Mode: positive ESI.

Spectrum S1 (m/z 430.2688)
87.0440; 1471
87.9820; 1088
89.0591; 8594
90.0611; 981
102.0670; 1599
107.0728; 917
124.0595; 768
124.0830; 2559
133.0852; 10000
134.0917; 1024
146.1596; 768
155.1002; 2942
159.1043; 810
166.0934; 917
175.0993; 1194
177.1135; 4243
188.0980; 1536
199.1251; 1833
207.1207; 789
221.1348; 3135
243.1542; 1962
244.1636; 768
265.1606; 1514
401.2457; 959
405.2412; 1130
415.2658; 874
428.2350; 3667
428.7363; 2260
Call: Low-mass fragments fit 89.0591 C4H9O2+, 87.0440 C4H7O2+. Commonly read as 89.0591 (polyethylene glycol unit), though other structures fit. Formula: undetermined. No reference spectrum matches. RT 3.3 min.

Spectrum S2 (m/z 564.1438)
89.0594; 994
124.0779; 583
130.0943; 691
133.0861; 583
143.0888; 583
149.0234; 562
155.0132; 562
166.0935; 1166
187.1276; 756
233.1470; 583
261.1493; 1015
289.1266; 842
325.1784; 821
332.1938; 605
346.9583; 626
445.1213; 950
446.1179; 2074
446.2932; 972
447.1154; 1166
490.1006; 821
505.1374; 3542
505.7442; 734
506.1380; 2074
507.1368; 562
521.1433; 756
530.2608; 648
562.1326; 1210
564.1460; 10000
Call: Low-mass fragments fit 133.0861 C6H13O3+, 89.0594 C4H9O2+. Commonly read as 133.0861 (polyethylene glycol unit), 89.0594 (polyethylene glycol unit), though other structures fit. Formula: undetermined. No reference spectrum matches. RT 4.5 min.

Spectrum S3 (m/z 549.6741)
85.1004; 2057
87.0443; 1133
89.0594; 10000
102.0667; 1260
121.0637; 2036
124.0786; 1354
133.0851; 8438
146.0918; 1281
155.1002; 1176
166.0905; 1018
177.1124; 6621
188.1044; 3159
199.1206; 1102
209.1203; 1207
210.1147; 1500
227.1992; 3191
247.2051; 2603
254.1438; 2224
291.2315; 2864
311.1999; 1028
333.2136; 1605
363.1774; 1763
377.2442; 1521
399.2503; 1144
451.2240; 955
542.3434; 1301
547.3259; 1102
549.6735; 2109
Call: Low-mass fragments fit 146.0918 C5H12N3O2+, 89.0594 C4H9O2+, 87.0443 C4H7O2+, 85.1004 C6H13+. Commonly read as 89.0594 (polyethylene glycol unit), though other structures fit. Formula: undetermined. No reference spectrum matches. RT 6.2 min.

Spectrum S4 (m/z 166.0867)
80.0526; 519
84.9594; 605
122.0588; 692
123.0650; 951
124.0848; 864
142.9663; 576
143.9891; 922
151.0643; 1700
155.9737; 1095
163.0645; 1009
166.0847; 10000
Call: Ion formula probably C9H12NO2+. A better scan would help confirm this. RT 3.8 min.

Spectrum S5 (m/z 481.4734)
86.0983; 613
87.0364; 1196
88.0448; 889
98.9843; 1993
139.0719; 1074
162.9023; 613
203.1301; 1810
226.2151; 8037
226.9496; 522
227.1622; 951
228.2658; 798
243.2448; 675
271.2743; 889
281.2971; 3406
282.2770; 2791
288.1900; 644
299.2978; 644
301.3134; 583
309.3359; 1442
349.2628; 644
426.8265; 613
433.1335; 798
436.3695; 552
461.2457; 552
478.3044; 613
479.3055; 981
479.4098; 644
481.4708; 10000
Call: The ion is C30H61N2O2+. A better scan would help confirm this. RT 9.1 min.

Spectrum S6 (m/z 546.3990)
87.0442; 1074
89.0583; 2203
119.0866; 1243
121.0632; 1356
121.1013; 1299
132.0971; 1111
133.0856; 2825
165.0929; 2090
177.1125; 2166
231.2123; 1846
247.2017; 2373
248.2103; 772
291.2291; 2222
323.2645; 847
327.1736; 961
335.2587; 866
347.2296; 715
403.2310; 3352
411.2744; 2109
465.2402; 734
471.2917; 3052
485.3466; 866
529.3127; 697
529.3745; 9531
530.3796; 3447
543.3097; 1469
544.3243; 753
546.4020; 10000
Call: Likely formula C29H52O8 ([M+NH4]+, ion C29H56NO8+). Confidence 0.75. RT 6.4 min.
Peak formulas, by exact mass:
  87.0442 C4H7O2+
  121.1013 C9H13+
  403.2310 C20H35O8+
  485.3466 C27H49O7+ loss of C2H7NO
  529.3745 C29H53O8+ loss of NH3
  546.4020 C29H56NO8+ (precursor)
Candidates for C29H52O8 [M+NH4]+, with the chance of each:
  CCCCCCCCCc1ccc(OCCOCCOCCOCCOCCOCCOCCO)cc1 (0.48)
  CCCCCCCCCc1ccccc1OCCOCCOCCOCCOCCOCCOCCO (0.06)
  CC(C)CCCCCCc1ccc(OCCOCCOCCOCCOCCOCCOCCO)cc1 (0.03)
  none of these (0.43)

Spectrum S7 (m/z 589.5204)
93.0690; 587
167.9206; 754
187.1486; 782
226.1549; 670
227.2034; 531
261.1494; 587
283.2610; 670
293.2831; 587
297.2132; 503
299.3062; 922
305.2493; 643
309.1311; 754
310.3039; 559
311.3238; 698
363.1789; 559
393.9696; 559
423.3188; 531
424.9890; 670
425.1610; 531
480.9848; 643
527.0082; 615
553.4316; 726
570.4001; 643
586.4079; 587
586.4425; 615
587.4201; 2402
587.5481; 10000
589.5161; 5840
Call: Ion formula probably C36H70NaO4+. This ion alone may not settle the call. RT 10.0 min.

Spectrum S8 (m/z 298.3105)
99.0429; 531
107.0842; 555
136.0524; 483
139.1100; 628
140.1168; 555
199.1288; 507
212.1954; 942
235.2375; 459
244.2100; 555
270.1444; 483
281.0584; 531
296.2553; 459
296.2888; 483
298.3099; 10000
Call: Ion formula probably C19H40NO+. RT 8.6 min.

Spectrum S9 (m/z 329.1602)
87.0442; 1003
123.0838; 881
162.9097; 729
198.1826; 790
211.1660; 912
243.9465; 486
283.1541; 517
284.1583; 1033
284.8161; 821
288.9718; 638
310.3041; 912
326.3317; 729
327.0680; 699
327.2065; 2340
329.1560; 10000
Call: Neutral losses: CH2O2 to 283.1541. Low-mass fragments fit 87.0442 C4H7O2+. Formula: undetermined. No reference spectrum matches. RT 9.4 min.

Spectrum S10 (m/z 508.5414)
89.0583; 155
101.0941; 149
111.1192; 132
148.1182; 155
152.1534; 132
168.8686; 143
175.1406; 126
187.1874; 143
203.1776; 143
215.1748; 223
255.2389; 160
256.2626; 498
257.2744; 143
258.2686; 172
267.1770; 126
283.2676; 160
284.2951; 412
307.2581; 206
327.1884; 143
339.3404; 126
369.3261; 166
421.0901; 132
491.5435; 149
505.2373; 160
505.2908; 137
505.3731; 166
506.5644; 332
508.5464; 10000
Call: Ion formula probably C34H70NO+. A better scan would help confirm this. RT 8.7 min.

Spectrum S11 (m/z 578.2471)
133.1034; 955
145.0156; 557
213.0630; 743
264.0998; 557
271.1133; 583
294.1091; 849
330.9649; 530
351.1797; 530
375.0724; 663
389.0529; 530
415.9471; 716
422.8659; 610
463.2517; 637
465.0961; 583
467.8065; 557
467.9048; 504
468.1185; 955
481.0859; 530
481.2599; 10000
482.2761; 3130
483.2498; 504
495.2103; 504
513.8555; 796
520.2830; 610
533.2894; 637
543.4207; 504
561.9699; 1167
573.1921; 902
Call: Candidate ion formulas, none certain: C30H41KN3O4S+, score 0.47. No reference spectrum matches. RT 2.5 min.

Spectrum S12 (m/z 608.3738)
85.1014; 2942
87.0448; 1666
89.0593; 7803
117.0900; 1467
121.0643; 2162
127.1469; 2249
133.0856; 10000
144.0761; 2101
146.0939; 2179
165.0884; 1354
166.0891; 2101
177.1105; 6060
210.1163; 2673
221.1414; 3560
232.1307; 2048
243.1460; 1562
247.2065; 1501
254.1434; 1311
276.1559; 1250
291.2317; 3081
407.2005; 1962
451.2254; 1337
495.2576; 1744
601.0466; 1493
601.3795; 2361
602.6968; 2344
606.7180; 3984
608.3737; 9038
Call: Low-mass fragments fit 144.0761 C5H10N3O2+, 127.1469 C9H19+, 89.0593 C4H9O2+, 87.0448 C4H7O2+, 85.1014 C6H13+. Commonly read as 89.0593 (polyethylene glycol unit), though other structures fit. Formula: undetermined. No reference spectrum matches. RT 6.1 min.

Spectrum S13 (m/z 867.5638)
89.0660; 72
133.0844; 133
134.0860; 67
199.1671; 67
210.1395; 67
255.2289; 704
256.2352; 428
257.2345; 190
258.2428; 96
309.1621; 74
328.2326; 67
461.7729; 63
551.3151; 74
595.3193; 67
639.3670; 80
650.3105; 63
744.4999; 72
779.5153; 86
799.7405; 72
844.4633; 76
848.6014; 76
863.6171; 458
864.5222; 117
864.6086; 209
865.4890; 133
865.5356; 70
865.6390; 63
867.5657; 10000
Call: Ion formula probably C42H84NaO16+. This ion alone may not settle the call. RT 6.8 min.

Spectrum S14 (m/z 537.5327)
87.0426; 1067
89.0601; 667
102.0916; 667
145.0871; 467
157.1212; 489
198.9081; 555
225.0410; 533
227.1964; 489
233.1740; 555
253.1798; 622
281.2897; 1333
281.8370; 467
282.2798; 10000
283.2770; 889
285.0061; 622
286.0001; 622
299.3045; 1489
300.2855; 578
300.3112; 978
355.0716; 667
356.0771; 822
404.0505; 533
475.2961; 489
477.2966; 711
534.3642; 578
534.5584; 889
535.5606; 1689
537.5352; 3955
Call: Ion formula probably C34H69N2O2+. Confidence 0.58. RT 9.1 min.
Peak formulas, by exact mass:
  102.0916 C5H12NO+
  157.1212 C9H17O2+
  282.2798 C18H36NO+
  299.3045 C18H39N2O+
  537.5352 C34H69N2O2+ (precursor)
Candidates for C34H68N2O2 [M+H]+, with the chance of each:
  N-[2-(hexadecanoylamino)ethyl]hexadecanamide, CCCCCCCCCCCCCCCC(=O)NCCNC(=O)CCCCCCCCCCCCCCC (0.38)
  none of these (0.62)

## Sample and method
Organism: Homo sapiens
Instrument: maXis
Study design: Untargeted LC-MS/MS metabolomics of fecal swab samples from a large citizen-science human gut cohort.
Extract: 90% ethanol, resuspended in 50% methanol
Material: feces
Clinical group: healthy
Title: AmericanGut3K dataset
